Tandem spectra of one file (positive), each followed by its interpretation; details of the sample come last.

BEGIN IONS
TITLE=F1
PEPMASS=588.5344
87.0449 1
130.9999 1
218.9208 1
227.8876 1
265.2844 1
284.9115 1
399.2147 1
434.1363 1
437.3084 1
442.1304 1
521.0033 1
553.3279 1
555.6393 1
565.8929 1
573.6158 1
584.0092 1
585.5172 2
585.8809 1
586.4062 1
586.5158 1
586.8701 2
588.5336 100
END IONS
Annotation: Ion formula C36H71NNaO3+; adduct and structure open. Another ion of the same compound would help confirm this. Observed at 13.1 min.

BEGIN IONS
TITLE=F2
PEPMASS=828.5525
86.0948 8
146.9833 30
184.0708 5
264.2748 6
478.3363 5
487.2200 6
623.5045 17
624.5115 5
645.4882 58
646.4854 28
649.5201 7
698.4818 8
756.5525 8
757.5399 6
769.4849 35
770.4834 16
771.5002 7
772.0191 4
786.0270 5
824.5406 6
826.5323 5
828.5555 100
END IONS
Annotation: Ion formula C46H80NNaO8P+; adduct and structure open. Likely class: Glycerophospholipids. Observed at 13.1 min.
Peak assignments: m/z 146.9833 C2H5NaO4P+; m/z 757.5399 C43H77NNaO6P+•; m/z 769.4849 C43H71NaO8P+ (loss of C3H9N); m/z 771.5002 C43H73NaO8P+ (loss of C3H7N); m/z 828.5555 C46H80NNaO8P+ precursor

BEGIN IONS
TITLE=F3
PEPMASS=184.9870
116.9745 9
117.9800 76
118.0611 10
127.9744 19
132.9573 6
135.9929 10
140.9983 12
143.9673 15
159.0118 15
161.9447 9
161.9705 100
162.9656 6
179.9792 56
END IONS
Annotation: Likely inorganic or metal-containing ion. Observed at 13.1 min.

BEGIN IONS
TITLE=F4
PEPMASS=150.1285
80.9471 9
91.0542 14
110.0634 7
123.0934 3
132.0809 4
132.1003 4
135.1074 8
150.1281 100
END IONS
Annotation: Ion formula C10H16N+; adduct and structure open. A better scan would help confirm this. Observed at 13.2 min.

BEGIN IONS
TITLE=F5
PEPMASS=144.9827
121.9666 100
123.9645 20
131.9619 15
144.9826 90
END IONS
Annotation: Likely inorganic or metal-containing ion. Observed at 13.2 min.

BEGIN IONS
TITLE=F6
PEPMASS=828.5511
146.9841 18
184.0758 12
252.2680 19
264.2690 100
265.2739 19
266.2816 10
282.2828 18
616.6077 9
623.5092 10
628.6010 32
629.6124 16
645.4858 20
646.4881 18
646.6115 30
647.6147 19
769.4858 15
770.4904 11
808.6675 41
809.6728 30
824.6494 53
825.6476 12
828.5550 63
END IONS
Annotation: Best ion formula, uncertain: C46H80NNaO8P+. A better scan would help confirm this. Observed at 13.2 min.

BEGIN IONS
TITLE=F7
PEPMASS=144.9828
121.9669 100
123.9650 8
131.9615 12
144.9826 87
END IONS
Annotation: Likely inorganic or metal-containing ion. Observed at 13.2 min.

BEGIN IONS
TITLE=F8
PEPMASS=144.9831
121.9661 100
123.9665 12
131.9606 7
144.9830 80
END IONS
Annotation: Likely inorganic or metal-containing ion. Observed at 13.2 min.

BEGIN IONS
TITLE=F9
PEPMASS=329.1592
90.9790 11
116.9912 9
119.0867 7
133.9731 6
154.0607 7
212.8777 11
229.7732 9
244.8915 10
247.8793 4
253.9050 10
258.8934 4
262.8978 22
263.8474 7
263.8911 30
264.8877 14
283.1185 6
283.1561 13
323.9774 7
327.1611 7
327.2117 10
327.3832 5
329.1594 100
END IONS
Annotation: Mass differences fit C2H6O to 283.1185. Fragments with one fitting formula: 119.0867 C9H11+. Observed at 13.3 min.

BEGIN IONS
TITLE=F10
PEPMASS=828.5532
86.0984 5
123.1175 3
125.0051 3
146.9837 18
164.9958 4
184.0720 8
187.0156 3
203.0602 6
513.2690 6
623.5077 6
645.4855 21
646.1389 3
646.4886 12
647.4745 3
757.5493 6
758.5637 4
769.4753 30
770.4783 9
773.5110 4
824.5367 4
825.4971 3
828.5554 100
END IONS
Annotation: Best ion formula, uncertain: C46H80NNaO8P+. Observed at 13.6 min.

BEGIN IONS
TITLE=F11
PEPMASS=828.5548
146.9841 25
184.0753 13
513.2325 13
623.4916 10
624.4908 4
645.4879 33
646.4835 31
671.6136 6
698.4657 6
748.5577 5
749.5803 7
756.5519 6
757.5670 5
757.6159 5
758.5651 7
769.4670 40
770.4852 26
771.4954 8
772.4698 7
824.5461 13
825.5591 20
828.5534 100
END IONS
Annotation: Best ion formula, uncertain: C46H80NNaO8P+. A better scan would help confirm this. Observed at 13.6 min.

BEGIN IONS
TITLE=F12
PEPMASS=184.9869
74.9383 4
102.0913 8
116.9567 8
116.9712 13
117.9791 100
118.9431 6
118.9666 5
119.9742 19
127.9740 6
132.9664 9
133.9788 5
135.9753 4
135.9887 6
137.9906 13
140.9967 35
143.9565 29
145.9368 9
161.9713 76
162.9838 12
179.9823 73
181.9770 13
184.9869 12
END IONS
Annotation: Likely inorganic or metal-containing ion. Observed at 13.7 min.

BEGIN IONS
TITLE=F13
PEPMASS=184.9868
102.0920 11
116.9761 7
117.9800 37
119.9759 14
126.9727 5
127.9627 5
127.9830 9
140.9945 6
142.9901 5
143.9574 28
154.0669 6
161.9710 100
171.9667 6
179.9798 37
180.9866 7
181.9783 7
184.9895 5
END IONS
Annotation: Likely inorganic or metal-containing ion. Observed at 13.7 min.

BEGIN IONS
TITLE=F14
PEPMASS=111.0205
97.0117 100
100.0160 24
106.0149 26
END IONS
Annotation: Best ion formula, uncertain: C2H8O3P+. A better scan would help confirm this. Observed at 13.7 min.

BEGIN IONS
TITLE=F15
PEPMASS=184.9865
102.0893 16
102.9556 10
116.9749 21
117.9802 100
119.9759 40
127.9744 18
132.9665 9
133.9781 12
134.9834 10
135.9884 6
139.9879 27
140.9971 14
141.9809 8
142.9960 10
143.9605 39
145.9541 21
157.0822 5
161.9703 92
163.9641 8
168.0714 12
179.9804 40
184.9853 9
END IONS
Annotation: Likely inorganic or metal-containing ion. Observed at 13.7 min.

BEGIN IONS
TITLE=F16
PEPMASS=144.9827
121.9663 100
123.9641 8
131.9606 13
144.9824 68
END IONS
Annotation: Likely inorganic or metal-containing ion. Observed at 13.8 min.

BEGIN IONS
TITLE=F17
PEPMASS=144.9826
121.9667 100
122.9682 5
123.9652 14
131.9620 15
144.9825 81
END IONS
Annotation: Likely inorganic or metal-containing ion. Observed at 13.8 min.

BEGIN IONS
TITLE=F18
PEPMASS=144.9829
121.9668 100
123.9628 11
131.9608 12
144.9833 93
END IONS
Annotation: Likely inorganic or metal-containing ion. Observed at 13.8 min.

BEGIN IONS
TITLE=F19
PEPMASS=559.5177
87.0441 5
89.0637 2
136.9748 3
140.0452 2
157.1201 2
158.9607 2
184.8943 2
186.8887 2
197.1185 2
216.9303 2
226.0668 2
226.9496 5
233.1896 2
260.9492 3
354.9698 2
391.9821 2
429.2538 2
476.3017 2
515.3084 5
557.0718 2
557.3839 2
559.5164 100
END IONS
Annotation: Fragments with one fitting formula: 87.0441 C4H7O2+. Observed at 13.8 min.

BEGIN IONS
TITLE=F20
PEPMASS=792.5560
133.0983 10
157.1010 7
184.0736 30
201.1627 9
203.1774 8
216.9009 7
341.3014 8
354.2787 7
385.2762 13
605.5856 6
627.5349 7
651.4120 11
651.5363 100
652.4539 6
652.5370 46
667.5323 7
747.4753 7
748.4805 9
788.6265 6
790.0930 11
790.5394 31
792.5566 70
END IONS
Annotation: Ion formula C45H79NO8P+; adduct and structure open. Observed at 13.9 min.

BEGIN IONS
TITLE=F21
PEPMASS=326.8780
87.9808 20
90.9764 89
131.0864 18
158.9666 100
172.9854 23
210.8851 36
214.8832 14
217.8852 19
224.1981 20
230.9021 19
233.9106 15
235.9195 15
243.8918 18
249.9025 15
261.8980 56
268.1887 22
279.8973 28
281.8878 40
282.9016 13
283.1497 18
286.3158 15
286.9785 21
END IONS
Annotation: Likely inorganic or metal-containing ion. Observed at 14.0 min.

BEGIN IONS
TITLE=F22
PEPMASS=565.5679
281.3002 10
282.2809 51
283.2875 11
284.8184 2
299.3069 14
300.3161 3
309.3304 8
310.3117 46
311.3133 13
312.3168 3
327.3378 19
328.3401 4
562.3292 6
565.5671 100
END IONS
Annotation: Tentatively N-[2-(hexadecanoylamino)ethyl]octadecanamide, CCCCCCCCCCCCCCCCCC(=O)NCCNC(=O)CCCCCCCCCCCCCCC or a related isomer (C36H72N2O2, [M+H]+). Observed at 14.0 min.
Peak assignments: m/z 282.2809 C18H36NO+; m/z 299.3069 C18H39N2O+; m/z 310.3117 C20H40NO+; m/z 327.3378 C20H43N2O+; m/z 565.5671 C36H73N2O2+ precursor
Possible structures for C36H72N2O2 [M+H]+ (probability): N-[2-(hexadecanoylamino)ethyl]octadecanamide, CCCCCCCCCCCCCCCCCC(=O)NCCNC(=O)CCCCCCCCCCCCCCC (42%); none of these (58%)

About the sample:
Organism: Mus musculus
Instrument: maXis
Material: brain
Treatment: poly I:C, no Streptococcus
Data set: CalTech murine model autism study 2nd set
